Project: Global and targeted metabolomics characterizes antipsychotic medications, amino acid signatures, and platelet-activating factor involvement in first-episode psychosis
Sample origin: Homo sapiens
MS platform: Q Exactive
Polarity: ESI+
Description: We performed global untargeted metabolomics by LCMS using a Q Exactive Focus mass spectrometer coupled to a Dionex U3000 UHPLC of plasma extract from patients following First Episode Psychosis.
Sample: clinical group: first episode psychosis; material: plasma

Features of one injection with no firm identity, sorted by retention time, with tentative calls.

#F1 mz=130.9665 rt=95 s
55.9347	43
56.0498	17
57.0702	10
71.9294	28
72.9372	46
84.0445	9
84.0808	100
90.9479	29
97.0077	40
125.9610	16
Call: Reads as iron adduct ion (FeC2H5NO2+). This scan alone may not settle the call.

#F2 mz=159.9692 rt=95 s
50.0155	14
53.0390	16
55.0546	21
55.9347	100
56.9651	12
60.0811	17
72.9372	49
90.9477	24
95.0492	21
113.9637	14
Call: Reads as iron adduct ion (FeC3H6NO3+).

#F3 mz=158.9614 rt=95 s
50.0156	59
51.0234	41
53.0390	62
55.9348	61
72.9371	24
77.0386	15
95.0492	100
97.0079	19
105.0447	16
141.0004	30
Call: Reads as iron adduct ion (FeC3H5NO3+).

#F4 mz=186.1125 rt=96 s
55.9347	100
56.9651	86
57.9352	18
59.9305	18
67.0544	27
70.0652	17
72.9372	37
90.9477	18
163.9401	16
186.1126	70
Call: Best ion formula, uncertain: C9H16NO3+. This scan alone may not settle the call. Some main peaks are unassigned, so the spectrum may be mixed.

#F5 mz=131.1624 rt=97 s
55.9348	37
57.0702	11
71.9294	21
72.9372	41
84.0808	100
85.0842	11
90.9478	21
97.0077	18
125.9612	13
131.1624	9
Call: Best ion formula, uncertain: C8H20N+. What was isolated is the M+1 isotope of that ion.

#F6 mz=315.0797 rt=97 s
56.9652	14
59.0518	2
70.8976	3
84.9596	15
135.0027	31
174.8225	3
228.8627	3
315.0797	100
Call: Ion formula C10H16N2NaO8+; adduct and structure open. This ion alone may not settle the call.

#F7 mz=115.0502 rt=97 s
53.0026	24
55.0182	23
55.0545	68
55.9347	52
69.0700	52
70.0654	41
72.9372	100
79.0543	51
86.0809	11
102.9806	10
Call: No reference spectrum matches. No confident formula. Low-mass fragments fit 79.0543 C6H7+, 55.0182 C3H3O+.

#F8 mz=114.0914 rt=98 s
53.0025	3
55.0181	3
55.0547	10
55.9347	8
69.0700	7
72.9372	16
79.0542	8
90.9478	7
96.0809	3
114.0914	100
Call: Ion formula C6H12NO+; adduct and structure open.
Peak assignments: 53.0025 = C3HO+ (C3H11N lost); 55.0181 = C3H3O+ (C3H9N lost); 55.0547 = C4H7+ (C2H5NO lost); 69.0700 = C5H9+ (CH3NO lost); 79.0542 = C6H7+ (H2O + NH3 lost); 96.0809 = C6H10N+ (H2O lost); 114.0914 = C6H12NO+ precursor

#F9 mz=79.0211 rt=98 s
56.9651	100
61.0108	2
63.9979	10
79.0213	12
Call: Ion formula C2H7OS+; adduct and structure open. Some main peaks are unassigned, so the spectrum may be mixed.

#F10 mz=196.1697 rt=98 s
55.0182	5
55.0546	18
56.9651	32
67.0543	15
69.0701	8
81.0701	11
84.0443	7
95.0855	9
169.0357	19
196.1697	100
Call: Ion C12H22NO+, likely [M+H]+ of C12H21NO; structure open.
Peak assignments: 55.0182 = C3H3O+; 55.0546 = C4H7+; 67.0543 = C5H7+; 69.0701 = C5H9+; 81.0701 = C6H9+; 84.0443 = C4H6NO+; 95.0855 = C7H11+; 196.1697 = C12H22NO+ precursor

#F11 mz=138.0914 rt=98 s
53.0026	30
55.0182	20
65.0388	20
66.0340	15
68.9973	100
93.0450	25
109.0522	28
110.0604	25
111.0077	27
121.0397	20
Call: Ion C8H12NO+, likely [M+H]+ of C8H11NO; structure open. Some main peaks are unassigned, so the spectrum may be mixed.

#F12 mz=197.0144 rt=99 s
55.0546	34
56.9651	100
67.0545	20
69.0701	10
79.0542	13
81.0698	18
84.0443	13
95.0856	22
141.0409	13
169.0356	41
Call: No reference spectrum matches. No confident formula.

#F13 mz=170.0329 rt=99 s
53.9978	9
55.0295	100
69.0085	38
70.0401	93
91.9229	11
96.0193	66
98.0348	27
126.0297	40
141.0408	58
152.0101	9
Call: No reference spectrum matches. No confident formula. Low-mass fragments fit 96.0193 C3H2N3O+, 70.0401 C2H4N3+, 69.0085 C2HN2O+, 55.0295 C2H3N2+.

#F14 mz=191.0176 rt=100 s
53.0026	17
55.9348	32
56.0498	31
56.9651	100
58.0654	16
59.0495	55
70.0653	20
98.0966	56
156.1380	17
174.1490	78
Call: Ion formula C5H4N4NaO3+; adduct and structure open. This ion alone may not settle the call. Some main peaks are unassigned, so the spectrum may be mixed.

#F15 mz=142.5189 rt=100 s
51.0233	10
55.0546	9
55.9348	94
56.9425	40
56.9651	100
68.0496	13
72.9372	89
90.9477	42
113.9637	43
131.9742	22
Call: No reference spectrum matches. No confident formula.
